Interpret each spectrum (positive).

spec = Spectrum(spectrum="S1", precursorMz=532.3125, charge="1+", mz_array=np.array([81.0706, 83.0863, 85.0291, 93.0704, 95.0859, 105.0184, 105.0703, 105.8495, 107.0859, 109.0287, 109.1014, 111.0808, 119.0858, 121.1014, 123.1172, 127.0392, 133.1013, 135.1168, 145.0499, 147.1171, 161.1327, 175.1478, 201.1284, 203.1797, 221.1895, 296.2000, 304.8357, 458.2545]), intensity_array=np.array([21, 14, 20, 40, 36, 8, 18, 8, 26, 10, 58, 11, 20, 19, 22, 27, 25, 53, 7, 49, 16, 10, 7, 100, 12, 11, 7, 12]), label=["C6H9+", "C6H11+", "C4H5O2+", "C7H9+", "C7H11+", "C3H5O4+", "C8H9+", "", "C8H11+", "C6H5O2+", "C8H13+", "C7H11O+", "C9H11+", "C9H13+", "C9H15+", "C6H7O3+", "C10H13+", "C10H15+", "C6H9O4+", "C11H15+", "C12H17+", "C13H19+", "C14H17O+", "C15H23+", "", "C17H28O4+•", "", ""])
-> C26H46NO10+; most likely C26H42O10 as [M+NH4]+. No structure assigned. This scan alone may not settle the call. (p = 0.73). Retention time: 355 s.

spec = Spectrum(spectrum="S2", precursorMz=577.3591, charge="1+", mz_array=np.array([57.0707, 69.0707, 81.0705, 83.0861, 85.0290, 85.0653, 95.0860, 97.1018, 99.0808, 109.1016, 111.1172, 121.1013, 123.1171, 125.1326, 127.0390, 127.1121, 135.1169, 137.1326, 145.0496, 149.1327, 151.1481, 163.1487, 165.1635, 193.1950, 219.2096, 275.2723, 293.2835, 311.2945]), intensity_array=np.array([10, 25, 67, 33, 11, 18, 100, 27, 13, 62, 34, 12, 55, 19, 24, 9, 13, 35, 12, 30, 55, 20, 21, 9, 10, 27, 51, 43]), label=["C4H9+", "C5H9+", "C6H9+", "C6H11+", "C4H5O2+", "C5H9O+", "C7H11+", "C7H13+", "C6H11O+", "C8H13+", "C8H15+", "C9H13+", "C9H15+", "C9H17+", "C6H7O3+", "C8H15O+", "C10H15+", "C10H17+", "C6H9O4+", "C11H17+", "C11H19+", "C12H19+", "C12H21+", "C14H25+", "", "", "", "C20H39O2+"])
-> Best ion formula, uncertain: C29H53O11+. This ion alone may not settle the call. (p = 0.75). Retention time: 356 s.

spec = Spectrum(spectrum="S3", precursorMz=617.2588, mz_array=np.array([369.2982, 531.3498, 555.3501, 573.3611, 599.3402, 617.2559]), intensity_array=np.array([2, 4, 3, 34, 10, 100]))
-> Best ion formula, uncertain: C30H42NaO12+. This scan alone may not settle the call. Retention time: 353 s.

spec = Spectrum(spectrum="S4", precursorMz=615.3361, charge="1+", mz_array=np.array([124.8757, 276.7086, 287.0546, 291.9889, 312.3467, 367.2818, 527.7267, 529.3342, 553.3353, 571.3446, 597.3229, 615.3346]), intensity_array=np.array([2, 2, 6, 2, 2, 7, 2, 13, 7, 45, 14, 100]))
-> C29H52NaO12+; most likely C29H52O12 as [M+Na]+. No structure assigned. Retention time: 359 s.

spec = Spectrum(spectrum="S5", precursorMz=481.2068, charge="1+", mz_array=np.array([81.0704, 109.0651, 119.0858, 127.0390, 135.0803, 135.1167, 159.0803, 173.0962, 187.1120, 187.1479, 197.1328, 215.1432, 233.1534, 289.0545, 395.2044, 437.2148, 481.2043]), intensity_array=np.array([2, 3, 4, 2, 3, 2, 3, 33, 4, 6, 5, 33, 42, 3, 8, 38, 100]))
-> Fragments with one fitting formula: 127.0390 C6H7O3+, 119.0858 C9H11+, 109.0651 C7H9O+. No formula scored well. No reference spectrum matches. Retention time: 354 s.

spec = Spectrum(spectrum="S6", precursorMz=617.3510, charge="1+", mz_array=np.array([165.0913, 369.2977, 513.3392, 531.3488, 555.3493, 573.3612, 599.3429, 617.3520]), intensity_array=np.array([2, 6, 3, 6, 6, 46, 12, 100]), label=["C10H13O2+", "C20H42NaO4+", "", "", "", "C28H54NaO10+ loss of CO2", "C29H52NaO11+ loss of H2O", "C29H54NaO12+ precursor"])
-> C29H54NaO12+; most likely C29H54O12 as [M+Na]+. No structure assigned. (p = 0.75). Retention time: 354 s.

spec = Spectrum(spectrum="S7", precursorMz=617.3511, charge="1+", mz_array=np.array([369.2978, 513.3392, 531.3505, 555.3510, 573.3613, 599.3409, 617.3506]), intensity_array=np.array([6, 2, 7, 6, 47, 10, 100]), label=["C20H42NaO4+", "", "C26H52NaO9+ loss of C3H2O3", "C28H52NaO9+ loss of CH2O3", "C28H54NaO10+ loss of CO2", "C29H52NaO11+ loss of H2O", "C29H54NaO12+ precursor"])
-> C29H54NaO12+; most likely C29H54O12 as [M+Na]+. No structure assigned. (p = 0.76). Retention time: 352 s.

spec = Spectrum(spectrum="S8", precursorMz=577.3591, charge="1+", mz_array=np.array([69.0705, 81.0705, 83.0861, 85.0291, 85.0653, 95.0860, 97.1016, 99.0809, 105.0186, 109.1015, 111.1171, 123.1170, 125.1327, 127.0390, 135.1170, 137.1325, 149.1325, 151.1483, 163.1481, 165.1633, 167.0706, 179.1794, 231.0504, 275.2725, 293.2836, 311.2942, 387.1439, 415.1380]), intensity_array=np.array([35, 80, 45, 31, 23, 100, 37, 21, 27, 78, 38, 43, 25, 50, 20, 40, 43, 60, 24, 24, 32, 17, 20, 26, 59, 60, 20, 20]), label=["C5H9+", "C6H9+", "C6H11+", "C4H5O2+", "C5H9O+", "C7H11+", "C7H13+", "C6H11O+", "C3H5O4+", "C8H13+", "C8H15+", "C9H15+", "C9H17+", "C6H7O3+", "C10H15+", "C10H17+", "C11H17+", "C11H19+", "C12H19+", "C12H21+", "C9H11O3+", "C13H23+", "C9H11O7+", "", "", "", "", ""])
-> Best ion formula, uncertain: C29H53O11+. This ion alone may not settle the call. (p = 0.75). Retention time: 355 s.

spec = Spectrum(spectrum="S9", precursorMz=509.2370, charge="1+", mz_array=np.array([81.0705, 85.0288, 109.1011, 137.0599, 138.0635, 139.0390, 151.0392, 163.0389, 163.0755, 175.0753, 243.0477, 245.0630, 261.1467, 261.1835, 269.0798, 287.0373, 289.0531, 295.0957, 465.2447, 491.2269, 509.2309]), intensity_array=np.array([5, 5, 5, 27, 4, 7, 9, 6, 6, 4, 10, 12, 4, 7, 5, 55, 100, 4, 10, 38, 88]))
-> Losses from the precursor: H2O to 491.2269. Tentative formulas, best first: C24H38NaO10+, score 0.51. The first would be C24H38O10 as [M+Na]+. Assuming C24H38NaO10+: peaks explained: 491.2269 C24H36NaO9+, 289.0531 C9H14NaO9+, 287.0373 C9H12NaO9+, 261.1835 C15H26NaO2+, 261.1467 C14H22NaO3+, 245.0630 C8H14NaO7+, 243.0477 C8H12NaO7+, 175.0753 C11H11O2+, 163.0755 C10H11O2+, 163.0389 C9H7O3+, 151.0392 C8H7O3+, 139.0390 C7H7O3+, 137.0599 C8H9O2+, 109.1011 C8H13+, 85.0288 C4H5O2+, 81.0705 C6H9+. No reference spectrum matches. Retention time: 358 s.

spec = Spectrum(spectrum="S10", precursorMz=577.3596, charge="1+", mz_array=np.array([69.0706, 69.0975, 81.0705, 83.0862, 85.0655, 95.0862, 97.0294, 97.1019, 99.0807, 109.1017, 111.1172, 123.1169, 125.1329, 127.0390, 129.1274, 137.1328, 149.1327, 151.1481, 163.0393, 163.1481, 165.1637, 243.0074, 275.2741, 281.2845, 293.2834, 311.2953, 348.2089, 529.4553]), intensity_array=np.array([44, 18, 75, 38, 33, 100, 20, 27, 28, 81, 42, 47, 35, 39, 21, 35, 44, 55, 27, 54, 27, 23, 20, 30, 45, 36, 20, 19]), label=["C5H9+", "", "C6H9+", "C6H11+", "C5H9O+", "C7H11+", "C5H5O2+", "C7H13+", "C6H11O+", "C8H13+", "C8H15+", "C9H15+", "C9H17+", "C6H7O3+", "C8H17O+", "C10H17+", "C11H17+", "C11H19+", "C9H7O3+", "C12H19+", "C12H21+", "", "C20H35+", "C19H37O+", "", "C20H39O2+", "", ""])
-> Best ion formula, uncertain: C29H53O11+. This ion alone may not settle the call. (p = 0.75). Retention time: 357 s.

spec = Spectrum(spectrum="S11", precursorMz=577.3588, charge="1+", mz_array=np.array([69.0706, 81.0705, 83.0862, 85.0290, 85.0654, 95.0860, 97.0288, 97.1016, 99.0809, 105.0186, 109.0288, 109.1016, 111.1172, 123.1171, 125.1327, 127.0392, 135.1169, 137.1326, 145.0497, 149.1325, 151.1482, 163.1482, 165.1639, 179.1798, 231.0500, 275.2733, 293.2839, 311.2944]), intensity_array=np.array([30, 71, 36, 55, 23, 100, 19, 31, 18, 51, 22, 79, 35, 53, 21, 77, 16, 39, 32, 48, 58, 27, 27, 15, 21, 31, 62, 63]), label=["C5H9+", "C6H9+", "C6H11+", "C4H5O2+", "C5H9O+", "C7H11+", "C5H5O2+", "C7H13+", "C6H11O+", "C3H5O4+", "C6H5O2+", "C8H13+", "C8H15+", "C9H15+", "C9H17+", "C6H7O3+", "C10H15+", "C10H17+", "C6H9O4+", "C11H17+", "C11H19+", "C12H19+", "C12H21+", "C13H23+", "C9H11O7+", "C20H35+", "C20H37O+", "C20H39O2+"])
-> Best ion formula, uncertain: C29H53O11+. This ion alone may not settle the call. (p = 0.78). Retention time: 352 s.

spec = Spectrum(spectrum="S12", precursorMz=559.3484, charge="1+", mz_array=np.array([69.0343, 69.0706, 81.0705, 83.0862, 85.0290, 85.0654, 95.0861, 97.0288, 97.1016, 99.0809, 105.0187, 109.0287, 109.1016, 111.1172, 123.1171, 127.0392, 135.1167, 137.1326, 145.0497, 149.1326, 151.1484, 163.1481, 165.1638, 231.0500, 275.2730, 293.2840, 311.2945, 401.3055]), intensity_array=np.array([19, 31, 76, 32, 75, 29, 97, 25, 32, 25, 59, 31, 69, 37, 56, 99, 19, 35, 35, 55, 60, 30, 26, 25, 30, 67, 100, 21]), label=["C4H5O+", "C5H9+", "C6H9+", "C6H11+", "C4H5O2+", "C5H9O+", "C7H11+", "C5H5O2+", "C7H13+", "C6H11O+", "C3H5O4+", "C6H5O2+", "C8H13+", "C8H15+", "C9H15+", "C6H7O3+", "C10H15+", "C10H17+", "C6H9O4+", "C11H17+", "C11H19+", "C12H19+", "C12H21+", "C9H11O7+", "", "C20H37O+", "C20H39O2+", "C26H41O3+"])
-> Best ion formula, uncertain: C29H51O10+. (p = 0.81). Retention time: 351 s.

spec = Spectrum(spectrum="S13", precursorMz=643.3301, charge="1+", mz_array=np.array([54.0093, 71.0501, 85.0292, 97.9091, 163.0385, 167.0704, 181.0496, 233.0805, 273.9274, 277.3385, 377.2651, 395.2769, 417.1545, 557.3309, 581.3325, 599.3402, 643.3294]), intensity_array=np.array([2, 2, 2, 2, 5, 10, 4, 2, 3, 2, 4, 13, 7, 14, 2, 36, 100]), label=["", "C4H7O+", "C4H5O2+", "", "C9H7O3+", "C9H11O3+", "C9H9O4+", "", "", "", "", "C21H40NaO5+", "", "C27H50NaO10+ loss of C3H2O3", "C29H50NaO10+ loss of CH2O3", "C29H52NaO11+ loss of CO2", "C30H52NaO13+ precursor"])
-> Best ion formula, uncertain: C30H52NaO13+. (p = 0.68). Retention time: 357 s.

spec = Spectrum(spectrum="S14", precursorMz=577.3589, charge="1+", mz_array=np.array([69.0707, 81.0705, 83.0861, 85.0290, 85.0655, 95.0860, 97.0289, 97.1017, 99.0810, 105.0186, 109.0288, 109.1016, 111.1172, 123.1170, 125.1328, 127.0392, 135.1169, 137.1327, 145.0498, 149.1328, 151.1482, 163.1481, 165.1638, 179.1796, 231.0494, 275.2735, 293.2839, 311.2947]), intensity_array=np.array([33, 73, 36, 65, 18, 100, 23, 36, 21, 67, 22, 78, 40, 49, 21, 89, 16, 42, 31, 45, 64, 30, 28, 16, 23, 32, 71, 62]), label=["C5H9+", "C6H9+", "C6H11+", "C4H5O2+", "C5H9O+", "C7H11+", "C5H5O2+", "C7H13+", "C6H11O+", "C3H5O4+", "C6H5O2+", "C8H13+", "C8H15+", "C9H15+", "C9H17+", "C6H7O3+", "C10H15+", "C10H17+", "C6H9O4+", "C11H17+", "C11H19+", "C12H19+", "C12H21+", "C13H23+", "", "C20H35+", "C20H37O+", "C20H39O2+"])
-> Best ion formula, uncertain: C29H53O11+. This ion alone may not settle the call. (p = 0.79). Retention time: 351 s.

spec = Spectrum(spectrum="S15", precursorMz=559.3483, charge="1+", mz_array=np.array([69.0343, 69.0706, 81.0705, 83.0860, 85.0290, 85.0654, 95.0860, 97.0290, 97.1017, 99.0446, 99.0809, 105.0186, 109.0288, 109.1016, 111.1174, 123.1169, 127.0392, 135.1171, 137.1327, 145.0498, 149.1328, 151.1484, 163.1484, 165.1638, 231.0501, 275.2722, 293.2841, 311.2949]), intensity_array=np.array([20, 40, 80, 31, 54, 34, 93, 20, 28, 20, 22, 43, 31, 80, 33, 57, 100, 19, 31, 31, 49, 48, 30, 19, 26, 25, 62, 99]), label=["C4H5O+", "C5H9+", "C6H9+", "C6H11+", "C4H5O2+", "C5H9O+", "C7H11+", "C5H5O2+", "C7H13+", "C5H7O2+", "C6H11O+", "C3H5O4+", "C6H5O2+", "C8H13+", "C8H15+", "C9H15+", "C6H7O3+", "C10H15+", "C10H17+", "C6H9O4+", "C11H17+", "C11H19+", "C12H19+", "C12H21+", "C9H11O7+", "", "C20H37O+", "C20H39O2+"])
-> Best ion formula, uncertain: C29H51O10+. (p = 0.81). Retention time: 353 s.

spec = Spectrum(spectrum="S16", precursorMz=617.3513, charge="1+", mz_array=np.array([369.2977, 513.3394, 531.3507, 555.3504, 573.3613, 599.3408, 617.3510]), intensity_array=np.array([5, 3, 7, 7, 45, 11, 100]), label=["C20H42NaO4+", "C26H50NaO8+", "C26H52NaO9+ loss of C3H2O3", "C28H52NaO9+ loss of CH2O3", "C28H54NaO10+ loss of CO2", "C29H52NaO11+ loss of H2O", "C29H54NaO12+ precursor"])
-> C29H54NaO12+; most likely C29H54O12 as [M+Na]+. No structure assigned. (p = 0.76). Retention time: 351 s.

spec = Spectrum(spectrum="S17", precursorMz=617.3516, charge="1+", mz_array=np.array([351.2878, 369.2977, 513.3403, 531.3513, 537.3383, 555.3511, 573.3614, 581.3297, 599.3403, 617.3512]), intensity_array=np.array([2, 5, 3, 8, 2, 13, 41, 5, 24, 100]), label=["C20H40NaO3+", "C20H42NaO4+", "C26H50NaO8+", "C26H52NaO9+ loss of C3H2O3", "", "C28H52NaO9+ loss of CH2O3", "C28H54NaO10+ loss of CO2", "", "C29H52NaO11+ loss of H2O", "C29H54NaO12+ precursor"])
-> C29H54NaO12+; most likely C29H54O12 as [M+Na]+. No structure assigned. This scan alone may not settle the call. (p = 0.71). Retention time: 350 s.

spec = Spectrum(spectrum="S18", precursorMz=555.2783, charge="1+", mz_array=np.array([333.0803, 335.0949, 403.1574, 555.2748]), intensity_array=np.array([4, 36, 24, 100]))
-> Tentative formulas, best first: C26H44NaO11+, score 0.62. The first would be C26H44O11 as [M+Na]+. Assuming C26H44NaO11+: main product ions: 403.1574 C16H28NaO10+, 335.0949 C11H20NaO10+, 333.0803 C11H18NaO10+. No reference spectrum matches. Retention time: 354 s.

spec = Spectrum(spectrum="S19", precursorMz=615.3360, charge="1+", mz_array=np.array([349.2725, 367.2833, 511.3254, 529.3334, 541.2660, 553.3313, 571.3456, 597.3234, 615.3351]), intensity_array=np.array([4, 6, 3, 7, 2, 12, 40, 17, 100]), label=["C20H38NaO3+", "C20H40NaO4+", "C26H48NaO8+", "", "", "", "C28H52NaO10+ loss of CO2", "", "C29H52NaO12+ precursor"])
-> C29H52NaO12+; most likely C29H52O12 as [M+Na]+. No structure assigned. (p = 0.87). Retention time: 358 s.

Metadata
Source: Forsythia
Acquired on: Orbitrap Fusion
Sample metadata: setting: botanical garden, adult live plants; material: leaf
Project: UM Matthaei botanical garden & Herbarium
